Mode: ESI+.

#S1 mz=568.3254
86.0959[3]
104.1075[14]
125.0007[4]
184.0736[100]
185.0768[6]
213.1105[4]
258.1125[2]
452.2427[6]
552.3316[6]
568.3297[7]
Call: A weak lead: PC 18:1;O2, C26H50NO10P, [M+H]+. Estimated probability 0.87. Eluted at 280 s.
Annotated peaks: 568.3297 = precursor | 452.2427 = C20H39NO8P+ | 104.1075 = C5H14NO+

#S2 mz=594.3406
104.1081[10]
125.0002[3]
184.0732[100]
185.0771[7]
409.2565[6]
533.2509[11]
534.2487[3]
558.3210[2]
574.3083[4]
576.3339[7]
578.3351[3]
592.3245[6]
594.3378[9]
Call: C28H53NO10P+; most likely C28H52NO10P as [M+H]+. No structure assigned. Estimated probability 0.78. Eluted at 283 s.
Ranked candidates for C28H52NO10P [M+H]+: CCCCCC(O)C=CC1C(O)CC(O)C1CC=CCCCC(=O)OC(CO)COP(=O)([O-])OCC[N+](C)(C)C (in silico) (0.07) | CCCCCC(O)C=CC1C2CC(OO2)C1CCCCCCC(=O)OC(CO)COP(=O)([O-])OCC[N+](C)(C)C (in silico) (0.03) | not listed (0.90)
Annotated peaks: 594.3378 = precursor | 576.3339 = C28H51NO9P+ (H2O lost) | 104.1081 = C5H14NO+

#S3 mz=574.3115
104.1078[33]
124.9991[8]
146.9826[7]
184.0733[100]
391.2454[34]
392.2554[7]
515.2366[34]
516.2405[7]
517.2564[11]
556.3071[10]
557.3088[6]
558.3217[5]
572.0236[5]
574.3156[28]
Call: Neutral losses: C3H9N to 515.2366. Fragments with one fitting formula: 104.1078 C5H14NO+. Often a marker: 104.1078 (choline); isomers are possible. No confident formula. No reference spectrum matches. Eluted at 316 s.

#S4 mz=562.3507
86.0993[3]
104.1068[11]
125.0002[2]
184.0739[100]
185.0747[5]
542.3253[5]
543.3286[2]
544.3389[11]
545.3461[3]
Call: Likely the lipid PC 20:2 (C28H52NO8P, [M+H]+). Estimated probability 0.77. Eluted at 367 s.
Annotated peaks: 544.3389 = C28H51NO7P+ (H2O lost) | 104.1068 = C5H14NO+

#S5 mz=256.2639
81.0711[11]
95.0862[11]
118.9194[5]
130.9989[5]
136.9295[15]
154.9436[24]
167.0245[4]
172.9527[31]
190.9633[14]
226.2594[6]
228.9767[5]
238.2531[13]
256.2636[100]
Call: Neutral losses: H2O to 238.2531. No confident formula. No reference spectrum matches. Eluted at 407 s.

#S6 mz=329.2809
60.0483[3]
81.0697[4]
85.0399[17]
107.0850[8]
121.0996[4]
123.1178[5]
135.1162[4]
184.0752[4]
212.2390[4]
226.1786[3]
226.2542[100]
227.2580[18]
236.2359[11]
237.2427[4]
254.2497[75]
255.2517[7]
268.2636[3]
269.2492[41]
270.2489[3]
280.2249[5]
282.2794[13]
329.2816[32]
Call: Neutral losses: C2H5NO2 to 254.2497. Ranked ion formulas (unconfirmed): C18H37N2O3+ (64% of fragment height). Top candidate: [M+H]+ of C18H36N2O3. If C18H37N2O3+: peaks explained: 269.2492 C17H33O2+, 254.2497 C16H32NO+, 226.2542 C15H32N+, 123.1178 C9H15+, 107.0850 C8H11+, 85.0399 C3H5N2O+. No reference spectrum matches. Eluted at 409 s.

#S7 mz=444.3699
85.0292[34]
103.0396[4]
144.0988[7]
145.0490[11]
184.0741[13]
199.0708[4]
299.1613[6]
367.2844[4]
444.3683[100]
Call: Fragments with one fitting formula: 103.0396 C4H7O3+, 85.0292 C4H5O2+. No confident formula. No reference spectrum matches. Eluted at 438 s.

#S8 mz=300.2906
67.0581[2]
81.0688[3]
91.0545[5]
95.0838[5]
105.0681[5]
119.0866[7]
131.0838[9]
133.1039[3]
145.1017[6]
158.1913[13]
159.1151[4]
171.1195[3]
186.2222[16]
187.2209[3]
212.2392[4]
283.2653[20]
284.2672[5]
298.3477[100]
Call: Composition C18H38NO2+; not identified further. A better scan would help confirm this. Much of the strong signal is not assigned to this ion. Eluted at 439 s.

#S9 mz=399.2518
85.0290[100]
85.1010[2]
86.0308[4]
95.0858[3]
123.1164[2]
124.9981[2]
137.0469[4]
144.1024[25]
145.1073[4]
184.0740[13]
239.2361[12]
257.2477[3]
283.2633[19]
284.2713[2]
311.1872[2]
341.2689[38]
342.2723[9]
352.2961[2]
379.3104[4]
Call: Best ion formula, uncertain: C23H36NaO4+. Another ion of the same compound would help confirm this. Estimated probability 0.73. Eluted at 442 s.
Annotated peaks: 85.0290 = C4H5O2+

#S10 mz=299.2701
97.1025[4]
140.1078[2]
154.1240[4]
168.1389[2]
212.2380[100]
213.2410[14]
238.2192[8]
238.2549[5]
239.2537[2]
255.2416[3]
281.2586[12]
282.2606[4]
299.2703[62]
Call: Neutral losses: H2O to 281.2586. Ranked ion formulas (unconfirmed): C17H35N2O2+ (47% of fragment height). Top candidate: [M+H]+ of C17H34N2O2. If C17H35N2O2+: peaks explained: 281.2586 C17H33N2O+, 212.2380 C14H30N+. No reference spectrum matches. Eluted at 443 s.

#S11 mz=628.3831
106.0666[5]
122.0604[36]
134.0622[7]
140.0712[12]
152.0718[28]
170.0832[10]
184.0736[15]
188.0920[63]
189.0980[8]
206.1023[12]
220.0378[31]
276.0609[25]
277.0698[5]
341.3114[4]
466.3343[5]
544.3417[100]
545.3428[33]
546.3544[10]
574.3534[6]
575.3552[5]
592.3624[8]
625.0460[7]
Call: Fragments with one fitting formula: 152.0718 C8H10NO2+, 140.0712 C7H10NO2+, 122.0604 C7H8NO+. No confident formula. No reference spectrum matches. Eluted at 455 s.

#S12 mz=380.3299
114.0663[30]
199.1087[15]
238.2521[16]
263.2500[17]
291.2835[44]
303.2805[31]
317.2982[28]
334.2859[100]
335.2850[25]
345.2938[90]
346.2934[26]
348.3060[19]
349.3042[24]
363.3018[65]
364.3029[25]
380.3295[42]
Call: Neutral losses: H2O + NH3 to 345.2938. Fragments with one fitting formula: 114.0663 C4H8N3O+. No confident formula. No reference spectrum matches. Eluted at 463 s.

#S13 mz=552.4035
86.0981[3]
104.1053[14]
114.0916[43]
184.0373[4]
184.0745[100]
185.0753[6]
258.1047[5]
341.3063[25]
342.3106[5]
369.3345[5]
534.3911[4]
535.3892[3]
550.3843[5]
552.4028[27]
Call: C28H59NO7P+; most likely C28H58NO7P as [M+H]+. No structure assigned. Estimated probability 0.94. Eluted at 471 s.
Annotated peaks: 552.4028 = precursor | 534.3911 = C28H57NO6P+ (H2O lost) | 341.3063 = C21H41O3+ | 114.0916 = C6H12NO+

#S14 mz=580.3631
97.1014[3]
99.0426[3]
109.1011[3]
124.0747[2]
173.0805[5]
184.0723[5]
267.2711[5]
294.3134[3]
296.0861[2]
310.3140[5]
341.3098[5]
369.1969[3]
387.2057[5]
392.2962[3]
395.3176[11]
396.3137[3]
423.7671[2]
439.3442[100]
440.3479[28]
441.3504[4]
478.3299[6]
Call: Best ion formula, uncertain: C28H55NO9P+. A better scan would help confirm this. Estimated probability 0.83. Eluted at 481 s.
Annotated peaks: 478.3299 = C24H49NO6P+ | 439.3442 = C26H47O5+ | 395.3176 = C24H43O4+ | 173.0805 = C8H13O4+

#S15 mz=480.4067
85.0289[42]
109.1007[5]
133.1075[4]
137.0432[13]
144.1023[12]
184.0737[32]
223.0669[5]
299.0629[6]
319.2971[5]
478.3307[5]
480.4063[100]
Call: Fragments with one fitting formula: 144.1023 C7H14NO2+, 109.1007 C8H13+, 85.0289 C4H5O2+. No confident formula. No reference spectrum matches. Eluted at 497 s.

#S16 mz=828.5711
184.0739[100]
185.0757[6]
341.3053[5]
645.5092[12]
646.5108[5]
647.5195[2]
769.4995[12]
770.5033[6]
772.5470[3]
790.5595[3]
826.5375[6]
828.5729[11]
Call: Best ion formula, uncertain: C43H84NNaO10P+. Another ion of the same compound would help confirm this. Estimated probability 0.77. Eluted at 527 s.
Annotated peaks: 828.5729 = precursor | 769.4995 = C40H75NaO10P+ (C3H9N lost) | 341.3053 = C21H41O3+

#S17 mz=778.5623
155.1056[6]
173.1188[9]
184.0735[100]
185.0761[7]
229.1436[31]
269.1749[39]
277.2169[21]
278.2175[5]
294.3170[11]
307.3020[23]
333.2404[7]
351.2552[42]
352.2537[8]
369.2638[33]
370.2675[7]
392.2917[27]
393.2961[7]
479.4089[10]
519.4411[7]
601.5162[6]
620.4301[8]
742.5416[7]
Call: Likely the lipid PE O-36:2;O3 (C41H80NO10P, [M+H]+). Estimated probability 0.74. Eluted at 528 s.
Annotated peaks: 742.5416 = C41H77NO8P+ (2 H2O lost) | 620.4301 = C32H63NO8P+ | 519.4411 = C33H59O4+ | 479.4089 = C30H55O4+ | 392.2917 = C20H43NO4P+ | 369.2638 = C21H37O5+ | 351.2552 = C21H35O4+ | 307.3020 = C21H39O+ | 294.3170 = C20H40N+ | 277.2169 = C18H29O2+ | 269.1749 = C15H25O4+ | 229.1436 = C12H21O4+

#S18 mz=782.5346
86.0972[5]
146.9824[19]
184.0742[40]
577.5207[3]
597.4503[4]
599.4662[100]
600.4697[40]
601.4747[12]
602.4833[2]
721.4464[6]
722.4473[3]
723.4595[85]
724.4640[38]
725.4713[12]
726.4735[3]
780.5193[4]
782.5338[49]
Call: Neutral losses: C3H9N to 723.4595. Fragments with one fitting formula: 86.0972 C5H12N+. No confident formula. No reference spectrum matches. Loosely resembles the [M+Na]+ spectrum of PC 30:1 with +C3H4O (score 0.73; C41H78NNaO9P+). Eluted at 537 s.

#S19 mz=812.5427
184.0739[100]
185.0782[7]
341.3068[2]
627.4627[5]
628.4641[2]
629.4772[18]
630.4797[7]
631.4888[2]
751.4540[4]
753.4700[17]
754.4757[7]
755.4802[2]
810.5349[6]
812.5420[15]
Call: Best ion formula, uncertain: C42H80NNaO10P+. Estimated probability 0.62. Eluted at 537 s.
Annotated peaks: 753.4700 = C39H71NaO10P+ (C3H9N lost)

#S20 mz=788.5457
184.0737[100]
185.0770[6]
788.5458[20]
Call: Likely the lipid PS 36:2 (C42H78NO10P, [M+H]+). Estimated probability 0.85. Eluted at 556 s.

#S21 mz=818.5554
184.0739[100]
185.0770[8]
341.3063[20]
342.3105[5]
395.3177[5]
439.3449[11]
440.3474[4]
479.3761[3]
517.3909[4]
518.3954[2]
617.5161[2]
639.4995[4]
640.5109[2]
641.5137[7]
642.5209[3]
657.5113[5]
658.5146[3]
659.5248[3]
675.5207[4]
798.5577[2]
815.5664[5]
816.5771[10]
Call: Best ion formula, uncertain: C43H81NO11P+. Class: Glycerophospholipids. Estimated probability 0.80. Eluted at 559 s.
Annotated peaks: 517.3909 = C32H53O5+ | 395.3177 = C24H43O4+ | 341.3063 = C21H41O3+

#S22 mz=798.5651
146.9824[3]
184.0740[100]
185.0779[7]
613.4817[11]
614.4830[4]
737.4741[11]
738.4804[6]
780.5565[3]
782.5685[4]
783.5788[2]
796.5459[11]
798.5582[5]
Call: Likely the lipid PC 36:4;O (C44H80NO9P, [M+H]+). Estimated probability 0.80. Eluted at 581 s.

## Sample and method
Source given for the study: food metagenome
Instrument: maXis
Study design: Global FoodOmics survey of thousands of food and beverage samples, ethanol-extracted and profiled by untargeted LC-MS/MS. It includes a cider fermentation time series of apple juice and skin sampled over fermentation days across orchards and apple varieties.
Material: food
Extract: ethanol-water
Method: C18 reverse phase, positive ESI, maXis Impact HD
Data set: GFOP - Food - Plate1-26;28
